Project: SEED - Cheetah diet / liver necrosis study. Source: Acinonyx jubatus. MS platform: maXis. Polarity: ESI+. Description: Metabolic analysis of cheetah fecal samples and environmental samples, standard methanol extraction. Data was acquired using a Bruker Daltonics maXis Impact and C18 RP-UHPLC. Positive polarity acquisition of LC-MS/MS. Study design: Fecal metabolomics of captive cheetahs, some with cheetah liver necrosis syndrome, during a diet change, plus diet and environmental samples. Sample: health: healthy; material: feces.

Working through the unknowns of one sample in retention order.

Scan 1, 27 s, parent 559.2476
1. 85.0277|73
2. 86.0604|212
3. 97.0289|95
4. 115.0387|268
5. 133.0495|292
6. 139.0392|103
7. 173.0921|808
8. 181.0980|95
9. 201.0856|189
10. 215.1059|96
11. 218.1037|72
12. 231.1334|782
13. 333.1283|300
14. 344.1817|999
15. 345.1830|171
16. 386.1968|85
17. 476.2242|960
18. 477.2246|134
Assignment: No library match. No formula scored well. By mass alone: 173.0921 C7H13N2O3+, 139.0392 C7H7O3+, 115.0387 C5H7O3+, 97.0289 C5H5O2+, 86.0604 C4H8NO+.

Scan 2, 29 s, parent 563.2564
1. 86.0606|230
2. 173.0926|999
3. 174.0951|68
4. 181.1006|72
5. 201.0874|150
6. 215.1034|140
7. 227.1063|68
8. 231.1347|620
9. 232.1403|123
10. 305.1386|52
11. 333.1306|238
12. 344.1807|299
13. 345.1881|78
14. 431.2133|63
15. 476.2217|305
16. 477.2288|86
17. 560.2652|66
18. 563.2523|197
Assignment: Ion formula probably C23H39N4O12+. Likely class: Carboxylic acids and derivatives. (p = 0.62).
Fragment ions: 563.2523: C23H39N4O12+ precursor | 345.1881: C12H29N2O9+ | 333.1306: C13H21N2O8+ | 305.1386: C17H21O5+ | 231.1347: C10H19N2O4+ | 227.1063: C15H15O2+ | 215.1034: C9H15N2O4+ | 201.0874: C8H13N2O4+ | 181.1006: C14H13+ | 173.0926: C7H13N2O3+ | 86.0606: C4H8NO+

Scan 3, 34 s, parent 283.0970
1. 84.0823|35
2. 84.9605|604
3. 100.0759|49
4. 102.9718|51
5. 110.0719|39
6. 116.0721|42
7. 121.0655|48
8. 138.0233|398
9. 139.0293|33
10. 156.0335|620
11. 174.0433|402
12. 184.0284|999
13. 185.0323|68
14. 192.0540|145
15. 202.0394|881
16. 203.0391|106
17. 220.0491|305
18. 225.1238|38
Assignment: Reads as calcium adduct ion (CaC11H19N2O4+). (p = 0.78)

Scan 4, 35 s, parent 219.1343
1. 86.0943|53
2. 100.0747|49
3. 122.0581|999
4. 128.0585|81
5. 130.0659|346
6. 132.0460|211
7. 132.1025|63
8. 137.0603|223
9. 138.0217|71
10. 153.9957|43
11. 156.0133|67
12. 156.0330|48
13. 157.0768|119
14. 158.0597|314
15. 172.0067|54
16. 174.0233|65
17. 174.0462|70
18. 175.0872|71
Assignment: Likely formula C9H18N2O4 ([M+H]+, ion C9H19N2O4+). Likely class: Carboxylic acids and derivatives. This scan alone may not settle the call. (p = 0.93).
Fragment ions: 137.0603: C8H9O2+ (CH10N2O2 lost) | 132.1025: C6H14NO2+ (C3H5NO2 lost) | 130.0659: C9H8N+ (H11NO4 lost)

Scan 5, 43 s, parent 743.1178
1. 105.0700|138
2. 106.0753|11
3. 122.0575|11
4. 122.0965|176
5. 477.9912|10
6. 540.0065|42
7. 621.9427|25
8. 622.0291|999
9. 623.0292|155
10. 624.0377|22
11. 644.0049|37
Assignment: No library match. No formula scored well. By mass alone: 122.0965 C8H12N+, 105.0700 C8H9+.

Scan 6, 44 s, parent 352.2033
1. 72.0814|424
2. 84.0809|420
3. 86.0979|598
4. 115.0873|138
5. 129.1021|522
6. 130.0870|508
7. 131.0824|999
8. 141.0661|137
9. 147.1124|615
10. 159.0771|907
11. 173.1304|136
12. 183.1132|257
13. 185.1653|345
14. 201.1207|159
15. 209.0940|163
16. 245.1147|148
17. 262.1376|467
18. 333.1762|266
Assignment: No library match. No formula scored well. By mass alone: 159.0771 C6H11N2O3+, 141.0661 C6H9N2O2+, 131.0824 C5H11N2O2+, 130.0870 C6H12NO2+, 115.0873 C5H11N2O+, 84.0809 C5H10N+, 72.0814 C4H10N+.

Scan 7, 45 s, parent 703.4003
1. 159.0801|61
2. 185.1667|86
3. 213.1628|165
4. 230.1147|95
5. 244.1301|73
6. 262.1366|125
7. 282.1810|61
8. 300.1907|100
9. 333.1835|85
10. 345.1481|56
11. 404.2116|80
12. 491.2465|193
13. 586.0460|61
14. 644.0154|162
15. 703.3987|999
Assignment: Likely formula C30H54N8O11 ([M+H]+, ion C30H55N8O11+). Likely class: Carboxylic acids and derivatives. This scan alone may not settle the call. (p = 0.81).
Chance of each structure for C30H54N8O11 [M+H]+: CC(C)CC(NC(=O)C(N)C(C)C)C(=O)NC(CO)C(=O)NC(C)C(=O)NC(C)C(=O)NC(CC(=O)O)C(=O)NC(CCCCN)C(=O)O (in silico) (6%) | CCC(C)C(NC(=O)C(N)C(C)C)C(=O)NC(CO)C(=O)NC(C)C(=O)NC(C)C(=O)NC(CC(=O)O)C(=O)NC(CCCCN)C(=O)O (in silico) (5%) | something else (89%)
Fragment ions: 703.3987: C30H55N8O11+ precursor | 491.2465: C19H35N6O9+ | 404.2116: C11H30N7O9+ | 300.1907: C12H24N6O3+• | 282.1810: C14H24N3O3+ | 262.1366: C19H18O+• | 159.0801: C11H11O+

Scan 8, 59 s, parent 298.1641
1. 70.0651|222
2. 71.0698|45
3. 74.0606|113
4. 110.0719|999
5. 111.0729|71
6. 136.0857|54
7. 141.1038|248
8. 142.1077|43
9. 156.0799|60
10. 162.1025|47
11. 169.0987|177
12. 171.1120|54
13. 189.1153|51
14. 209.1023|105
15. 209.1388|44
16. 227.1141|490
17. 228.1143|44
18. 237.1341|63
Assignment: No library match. No formula scored well. By mass alone: 110.0719 C5H8N3+, 74.0606 C3H8NO+, 70.0651 C4H8N+.
